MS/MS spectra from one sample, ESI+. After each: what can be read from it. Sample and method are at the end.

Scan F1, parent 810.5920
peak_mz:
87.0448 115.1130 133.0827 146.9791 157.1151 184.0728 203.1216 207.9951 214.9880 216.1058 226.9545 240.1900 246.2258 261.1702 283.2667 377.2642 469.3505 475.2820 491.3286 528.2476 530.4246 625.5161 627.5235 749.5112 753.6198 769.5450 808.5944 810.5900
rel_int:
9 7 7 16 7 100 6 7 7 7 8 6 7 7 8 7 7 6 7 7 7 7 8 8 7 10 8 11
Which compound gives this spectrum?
Ion formula probably C44H86NNaO8P+. Another ion of the same compound would help confirm this. Retention time: 12.3 min.
Annotated peaks: 87.0448 = C4H7O2+; 261.1702 = C13H25O5+; 530.4246 = C28H62NNaO4P+; 810.5900 = C44H86NNaO8P+ precursor

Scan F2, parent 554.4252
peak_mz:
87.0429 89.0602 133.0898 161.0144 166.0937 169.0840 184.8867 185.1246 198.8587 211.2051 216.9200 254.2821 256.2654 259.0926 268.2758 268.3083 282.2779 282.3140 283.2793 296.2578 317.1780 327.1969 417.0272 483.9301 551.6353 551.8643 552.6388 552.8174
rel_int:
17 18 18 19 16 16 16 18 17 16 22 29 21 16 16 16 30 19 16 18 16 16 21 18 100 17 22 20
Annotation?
Fragments with one fitting formula: 89.0602 C4H9O2+, 87.0429 C4H7O2+. Possible markers: 89.0602 (polyethylene glycol unit). Retention time: 12.4 min.

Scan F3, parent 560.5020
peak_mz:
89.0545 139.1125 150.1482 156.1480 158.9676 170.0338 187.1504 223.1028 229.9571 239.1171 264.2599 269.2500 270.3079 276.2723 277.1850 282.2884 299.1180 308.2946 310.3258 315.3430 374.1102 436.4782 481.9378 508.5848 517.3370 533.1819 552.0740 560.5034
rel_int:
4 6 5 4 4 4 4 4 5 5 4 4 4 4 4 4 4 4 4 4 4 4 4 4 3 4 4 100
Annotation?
The ion is C34H67NNaO3+. Another ion of the same compound would help confirm this. Retention time: 12.6 min.

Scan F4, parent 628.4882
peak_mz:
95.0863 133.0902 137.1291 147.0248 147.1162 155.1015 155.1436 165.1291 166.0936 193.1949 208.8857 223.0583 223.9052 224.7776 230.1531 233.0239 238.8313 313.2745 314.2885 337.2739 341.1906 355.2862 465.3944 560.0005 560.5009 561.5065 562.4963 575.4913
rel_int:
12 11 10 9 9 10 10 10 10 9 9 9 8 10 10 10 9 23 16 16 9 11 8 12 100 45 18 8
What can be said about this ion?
Fragments with one fitting formula: 155.1436 C10H19O+, 147.1162 C11H15+, 95.0863 C7H11+. Retention time: 12.6 min.

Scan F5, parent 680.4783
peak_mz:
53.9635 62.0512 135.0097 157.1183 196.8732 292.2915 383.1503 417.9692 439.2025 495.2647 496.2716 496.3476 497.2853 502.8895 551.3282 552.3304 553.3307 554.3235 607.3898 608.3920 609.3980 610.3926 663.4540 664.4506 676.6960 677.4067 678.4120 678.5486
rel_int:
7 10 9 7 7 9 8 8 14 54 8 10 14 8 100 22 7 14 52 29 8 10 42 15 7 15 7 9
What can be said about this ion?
Tentatively Tris(2,4-di-tert-butylphenyl)phosphate, CC(C)(C)c1ccc(OP(=O)(Oc2ccc(C(C)(C)C)cc2C(C)(C)C)Oc2ccc(C(C)(C)C)cc2C(C)(C)C)c(C(C)(C)C)c1 or a related isomer (C42H63O4P, [M+NH4]+). Retention time: 12.8 min.
Chance of each structure for C42H63O4P [M+NH4]+: Tris(2,4-di-tert-butylphenyl)phosphate, CC(C)(C)c1ccc(OP(=O)(Oc2ccc(C(C)(C)C)cc2C(C)(C)C)Oc2ccc(C(C)(C)C)cc2C(C)(C)C)c(C(C)(C)C)c1 43%; something else 57%
Annotated peaks: 439.2025 = C26H32O4P+; 495.2647 = C30H40O4P+; 551.3282 = C34H48O4P+; 607.3898 = C38H56O4P+; 663.4540 = C42H64O4P+; 664.4506 = C41H63NO4P+

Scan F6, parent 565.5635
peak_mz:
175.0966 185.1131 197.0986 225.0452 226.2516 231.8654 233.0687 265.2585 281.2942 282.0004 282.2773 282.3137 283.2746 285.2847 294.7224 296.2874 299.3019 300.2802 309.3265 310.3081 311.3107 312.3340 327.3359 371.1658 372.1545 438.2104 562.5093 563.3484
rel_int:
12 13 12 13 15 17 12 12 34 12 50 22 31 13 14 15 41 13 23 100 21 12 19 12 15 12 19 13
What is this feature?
Ion formula probably C36H73N2O2+. This spectrum alone may not be enough to confirm it. Retention time: 12.9 min.

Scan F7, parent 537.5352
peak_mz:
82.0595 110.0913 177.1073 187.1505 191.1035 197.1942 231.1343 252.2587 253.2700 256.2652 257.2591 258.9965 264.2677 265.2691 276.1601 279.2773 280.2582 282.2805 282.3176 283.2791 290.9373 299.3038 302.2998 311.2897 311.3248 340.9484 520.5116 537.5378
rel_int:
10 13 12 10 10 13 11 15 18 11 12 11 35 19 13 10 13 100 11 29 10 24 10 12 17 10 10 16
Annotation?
Ion formula probably C34H69N2O2+. Retention time: 13.1 min.

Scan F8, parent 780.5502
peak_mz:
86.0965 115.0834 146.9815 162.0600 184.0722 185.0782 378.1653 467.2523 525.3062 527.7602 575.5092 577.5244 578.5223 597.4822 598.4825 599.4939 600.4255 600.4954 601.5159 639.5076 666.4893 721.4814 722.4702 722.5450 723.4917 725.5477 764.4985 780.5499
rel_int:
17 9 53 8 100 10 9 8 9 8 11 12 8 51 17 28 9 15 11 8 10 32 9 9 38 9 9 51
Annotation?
Ion formula probably C42H80NNaO8P+. Retention time: 13.2 min.
Annotated peaks: 86.0965 = C5H12N+; 146.9815 = C2H5NaO4P+; 467.2523 = C23H41NaO6P+; 721.4814 = C39H71NaO8P+; 722.4702 = C38H70NNaO8P+; 723.4917 = C39H73NaO8P+; 780.5499 = C42H80NNaO8P+ precursor

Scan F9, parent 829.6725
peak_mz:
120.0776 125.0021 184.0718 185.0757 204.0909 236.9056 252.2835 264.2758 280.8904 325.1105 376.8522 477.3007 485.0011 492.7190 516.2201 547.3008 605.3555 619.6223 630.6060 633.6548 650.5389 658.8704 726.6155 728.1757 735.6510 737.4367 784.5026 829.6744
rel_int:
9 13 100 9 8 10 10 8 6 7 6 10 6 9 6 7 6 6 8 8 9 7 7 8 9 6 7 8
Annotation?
Ion formula probably C47H94N2O7P+. This scan alone may not settle the call. Retention time: 13.4 min.
Annotated peaks: 633.6548 = C43H85O2+; 829.6744 = C47H94N2O7P+ precursor

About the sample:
Organism listed for the study: Homo sapiens
Mass spectrometer: maXis
Preparation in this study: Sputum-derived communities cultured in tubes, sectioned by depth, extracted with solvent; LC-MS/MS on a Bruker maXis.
Material: sputum culture section
Treatment: tobramycin
Dataset: 3D WinCF Tubes
Tags: cystic fibrosis
